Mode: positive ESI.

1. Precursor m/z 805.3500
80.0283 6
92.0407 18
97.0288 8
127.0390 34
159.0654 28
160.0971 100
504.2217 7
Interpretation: Small ions: 160.0971 C7H14NO3+, 97.0288 C5H5O2+. Eluted at 344 s.

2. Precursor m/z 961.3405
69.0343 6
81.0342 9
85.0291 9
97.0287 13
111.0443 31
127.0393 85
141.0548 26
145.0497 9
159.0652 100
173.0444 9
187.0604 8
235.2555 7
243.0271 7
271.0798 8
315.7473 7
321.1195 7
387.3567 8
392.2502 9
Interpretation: Small ions: 141.0548 C7H9O3+, 127.0393 C6H7O3+, 111.0443 C6H7O2+, 97.0287 C5H5O2+, 85.0291 C4H5O2+, 81.0342 C5H5O+, 69.0343 C4H5O+. Eluted at 345 s.

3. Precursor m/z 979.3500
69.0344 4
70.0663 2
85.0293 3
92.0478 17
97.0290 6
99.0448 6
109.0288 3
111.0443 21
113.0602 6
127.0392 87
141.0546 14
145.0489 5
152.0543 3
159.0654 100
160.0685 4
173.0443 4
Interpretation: Small ions: 127.0392 C6H7O3+, 113.0602 C6H9O2+, 111.0443 C6H7O2+, 99.0448 C5H7O2+, 97.0290 C5H5O2+. Eluted at 347 s.

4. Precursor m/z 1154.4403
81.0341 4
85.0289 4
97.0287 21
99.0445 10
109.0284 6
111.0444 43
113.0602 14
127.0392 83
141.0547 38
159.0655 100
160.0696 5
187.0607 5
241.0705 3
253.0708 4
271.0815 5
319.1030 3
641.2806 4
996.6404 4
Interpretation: Small ions: 127.0392 C6H7O3+, 113.0602 C6H9O2+, 111.0444 C6H7O2+, 99.0445 C5H7O2+, 97.0287 C5H5O2+. Eluted at 347 s.

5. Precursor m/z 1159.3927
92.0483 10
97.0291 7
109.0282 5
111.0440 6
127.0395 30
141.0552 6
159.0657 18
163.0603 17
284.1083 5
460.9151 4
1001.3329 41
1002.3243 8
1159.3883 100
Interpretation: Small ions: 159.0657 C7H11O4+, 141.0552 C7H9O3+, 127.0395 C6H7O3+, 97.0291 C5H5O2+. Eluted at 347 s.

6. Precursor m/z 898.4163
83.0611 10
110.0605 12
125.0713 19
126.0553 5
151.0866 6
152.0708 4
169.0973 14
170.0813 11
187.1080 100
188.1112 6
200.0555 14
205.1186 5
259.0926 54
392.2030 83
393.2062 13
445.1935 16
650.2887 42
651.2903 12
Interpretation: Small ions: 126.0553 C6H8NO2+, 125.0713 C6H9N2O+, 110.0605 C6H8NO+, 83.0611 C4H7N2+. Eluted at 349 s.

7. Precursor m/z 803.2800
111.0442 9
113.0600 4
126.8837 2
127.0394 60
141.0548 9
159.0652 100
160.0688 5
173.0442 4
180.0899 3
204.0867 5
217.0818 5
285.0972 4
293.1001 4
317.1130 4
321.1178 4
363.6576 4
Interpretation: Small ions: 127.0394 C6H7O3+, 111.0442 C6H7O2+. Eluted at 352 s.

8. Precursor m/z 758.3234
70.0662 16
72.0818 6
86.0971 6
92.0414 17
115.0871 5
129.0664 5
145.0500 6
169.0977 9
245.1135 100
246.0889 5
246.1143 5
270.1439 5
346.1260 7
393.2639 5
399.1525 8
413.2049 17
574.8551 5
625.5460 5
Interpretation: Small ions: 169.0977 C8H13N2O2+, 145.0500 C6H9O4+, 129.0664 C5H9N2O2+, 86.0971 C5H12N+. Eluted at 357 s.

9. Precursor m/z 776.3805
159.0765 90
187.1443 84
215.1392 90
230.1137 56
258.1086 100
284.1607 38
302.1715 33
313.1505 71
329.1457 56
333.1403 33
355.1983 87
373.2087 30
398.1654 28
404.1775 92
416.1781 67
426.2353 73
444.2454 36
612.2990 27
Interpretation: Small ions: 159.0765 C6H11N2O3+. Eluted at 363 s.

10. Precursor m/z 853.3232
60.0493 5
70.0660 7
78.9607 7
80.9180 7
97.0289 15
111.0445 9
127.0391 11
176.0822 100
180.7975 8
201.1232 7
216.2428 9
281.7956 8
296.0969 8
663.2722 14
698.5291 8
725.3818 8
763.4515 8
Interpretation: Small ions: 111.0445 C6H7O2+, 97.0289 C5H5O2+, 70.0660 C4H8N+. Eluted at 364 s.

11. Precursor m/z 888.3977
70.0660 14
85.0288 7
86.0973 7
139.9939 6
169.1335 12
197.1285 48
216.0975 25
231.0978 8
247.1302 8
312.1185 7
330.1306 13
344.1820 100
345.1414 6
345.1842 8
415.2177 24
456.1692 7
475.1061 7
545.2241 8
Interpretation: Small ions: 86.0973 C5H12N+, 85.0288 C4H5O2+, 70.0660 C4H8N+. Eluted at 367 s.

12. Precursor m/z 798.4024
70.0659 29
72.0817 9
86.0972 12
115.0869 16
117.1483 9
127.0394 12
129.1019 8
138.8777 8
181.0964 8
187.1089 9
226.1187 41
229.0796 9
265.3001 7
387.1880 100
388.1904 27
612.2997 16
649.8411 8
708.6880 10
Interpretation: Small ions: 127.0394 C6H7O3+, 115.0869 C5H11N2O+, 86.0972 C5H12N+, 72.0817 C4H10N+, 70.0659 C4H8N+. Eluted at 369 s.

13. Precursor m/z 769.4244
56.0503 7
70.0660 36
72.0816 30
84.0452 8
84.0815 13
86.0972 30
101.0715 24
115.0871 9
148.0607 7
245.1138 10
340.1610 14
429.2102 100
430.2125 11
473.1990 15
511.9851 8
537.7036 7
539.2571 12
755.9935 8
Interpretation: Small ions: 115.0871 C5H11N2O+, 101.0715 C4H9N2O+, 86.0972 C5H12N+, 84.0815 C5H10N+, 84.0452 C4H6NO+, 72.0816 C4H10N+, 70.0660 C4H8N+, 56.0503 C3H6N+. Eluted at 378 s.

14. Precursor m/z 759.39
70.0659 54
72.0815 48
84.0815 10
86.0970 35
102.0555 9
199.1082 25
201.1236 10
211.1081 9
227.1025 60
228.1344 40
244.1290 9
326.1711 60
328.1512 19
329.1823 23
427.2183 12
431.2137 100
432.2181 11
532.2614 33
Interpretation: Small ions: 102.0555 C4H8NO2+, 86.0970 C5H12N+, 84.0815 C5H10N+, 72.0815 C4H10N+, 70.0659 C4H8N+. Eluted at 380 s.

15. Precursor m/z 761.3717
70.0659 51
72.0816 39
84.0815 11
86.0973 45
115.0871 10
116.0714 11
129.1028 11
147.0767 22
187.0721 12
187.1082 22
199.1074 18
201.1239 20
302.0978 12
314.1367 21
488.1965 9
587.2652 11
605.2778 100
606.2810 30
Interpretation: Small ions: 147.0767 C5H11N2O3+, 129.1028 C6H13N2O+, 116.0714 C5H10NO2+, 115.0871 C5H11N2O+, 86.0973 C5H12N+, 84.0815 C5H10N+, 72.0816 C4H10N+, 70.0659 C4H8N+. Eluted at 384 s.

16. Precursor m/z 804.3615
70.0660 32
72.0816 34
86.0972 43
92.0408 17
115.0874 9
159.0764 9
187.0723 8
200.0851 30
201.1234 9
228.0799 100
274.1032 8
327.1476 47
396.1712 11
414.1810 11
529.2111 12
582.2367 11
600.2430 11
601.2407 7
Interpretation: Small ions: 159.0764 C6H11N2O3+, 115.0874 C5H11N2O+, 86.0972 C5H12N+, 72.0816 C4H10N+, 70.0660 C4H8N+. Eluted at 388 s.

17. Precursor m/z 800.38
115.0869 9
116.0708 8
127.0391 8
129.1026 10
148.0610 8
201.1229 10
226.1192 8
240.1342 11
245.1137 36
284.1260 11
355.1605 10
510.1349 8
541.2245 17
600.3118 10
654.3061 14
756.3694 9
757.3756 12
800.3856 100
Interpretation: Small ions: 129.1026 C6H13N2O+, 116.0708 C5H10NO2+, 115.0869 C5H11N2O+. Eluted at 392 s.

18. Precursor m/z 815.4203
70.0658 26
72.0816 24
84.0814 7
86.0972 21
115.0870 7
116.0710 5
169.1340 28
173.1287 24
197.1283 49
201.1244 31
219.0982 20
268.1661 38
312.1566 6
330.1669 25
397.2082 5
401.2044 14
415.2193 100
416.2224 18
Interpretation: Small ions: 169.1340 C9H17N2O+, 116.0710 C5H10NO2+, 115.0870 C5H11N2O+, 86.0972 C5H12N+, 84.0814 C5H10N+, 72.0816 C4H10N+, 70.0658 C4H8N+. Eluted at 393 s.

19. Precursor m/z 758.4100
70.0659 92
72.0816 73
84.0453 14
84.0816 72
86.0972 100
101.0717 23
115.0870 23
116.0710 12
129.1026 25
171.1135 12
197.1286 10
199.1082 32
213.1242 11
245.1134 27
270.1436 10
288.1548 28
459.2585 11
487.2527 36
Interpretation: Small ions: 171.1135 C8H15N2O2+, 129.1026 C6H13N2O+, 116.0710 C5H10NO2+, 115.0870 C5H11N2O+, 101.0717 C4H9N2O+, 86.0972 C5H12N+, 84.0816 C5H10N+, 84.0453 C4H6NO+, 72.0816 C4H10N+, 70.0659 C4H8N+. Eluted at 395 s.

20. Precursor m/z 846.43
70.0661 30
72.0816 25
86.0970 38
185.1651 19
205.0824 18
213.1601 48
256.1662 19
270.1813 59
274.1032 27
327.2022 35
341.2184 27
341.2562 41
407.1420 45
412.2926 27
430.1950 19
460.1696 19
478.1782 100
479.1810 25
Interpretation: Small ions: 86.0970 C5H12N+, 72.0816 C4H10N+. Eluted at 395 s.

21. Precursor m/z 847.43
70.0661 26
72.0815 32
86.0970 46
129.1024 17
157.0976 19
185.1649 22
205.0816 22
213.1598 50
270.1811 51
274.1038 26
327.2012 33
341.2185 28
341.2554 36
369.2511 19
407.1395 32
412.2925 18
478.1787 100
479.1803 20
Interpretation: Small ions: 157.0976 C7H13N2O2+, 86.0970 C5H12N+, 72.0815 C4H10N+. Eluted at 396 s.

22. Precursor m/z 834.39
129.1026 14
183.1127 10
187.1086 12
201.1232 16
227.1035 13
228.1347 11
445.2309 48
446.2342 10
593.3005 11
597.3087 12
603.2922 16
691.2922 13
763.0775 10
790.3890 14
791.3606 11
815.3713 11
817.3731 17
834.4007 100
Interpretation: Small ions: 129.1026 C6H13N2O+. Eluted at 398 s.

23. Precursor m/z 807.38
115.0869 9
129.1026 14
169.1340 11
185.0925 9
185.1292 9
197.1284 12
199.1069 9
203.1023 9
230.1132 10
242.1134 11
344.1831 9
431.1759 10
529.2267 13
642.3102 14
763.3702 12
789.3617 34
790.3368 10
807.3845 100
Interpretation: Small ions: 169.1340 C9H17N2O+, 129.1026 C6H13N2O+, 115.0869 C5H11N2O+. Eluted at 399 s.

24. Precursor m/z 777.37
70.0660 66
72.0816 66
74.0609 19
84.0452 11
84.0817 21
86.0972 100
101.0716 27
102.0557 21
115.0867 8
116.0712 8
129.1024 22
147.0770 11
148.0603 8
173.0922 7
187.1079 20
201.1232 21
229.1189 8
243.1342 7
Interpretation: Small ions: 173.0922 C7H13N2O3+, 147.0770 C5H11N2O3+, 129.1024 C6H13N2O+, 116.0712 C5H10NO2+, 115.0867 C5H11N2O+, 102.0557 C4H8NO2+, 101.0716 C4H9N2O+, 86.0972 C5H12N+, 84.0817 C5H10N+, 84.0452 C4H6NO+, 74.0609 C3H8NO+, 72.0816 C4H10N+, 70.0660 C4H8N+. Eluted at 400 s.

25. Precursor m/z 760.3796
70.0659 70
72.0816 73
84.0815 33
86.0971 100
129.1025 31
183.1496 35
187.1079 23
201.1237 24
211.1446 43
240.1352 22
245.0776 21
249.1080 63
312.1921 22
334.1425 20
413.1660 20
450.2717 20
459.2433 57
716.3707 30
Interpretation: Small ions: 129.1025 C6H13N2O+, 86.0971 C5H12N+, 84.0815 C5H10N+, 72.0816 C4H10N+, 70.0659 C4H8N+. Eluted at 401 s.

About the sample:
Source: Nostoc punctiforme
Instrument: Q Exactive
Preparation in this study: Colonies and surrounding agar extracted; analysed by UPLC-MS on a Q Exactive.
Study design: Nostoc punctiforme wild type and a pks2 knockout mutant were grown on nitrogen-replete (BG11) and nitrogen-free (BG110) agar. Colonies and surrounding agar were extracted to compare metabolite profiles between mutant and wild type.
Genotype: wild type
Strain: ATCC 29133 (PCC 73102)
Study: Nostoc punctiforme ATCC 29133
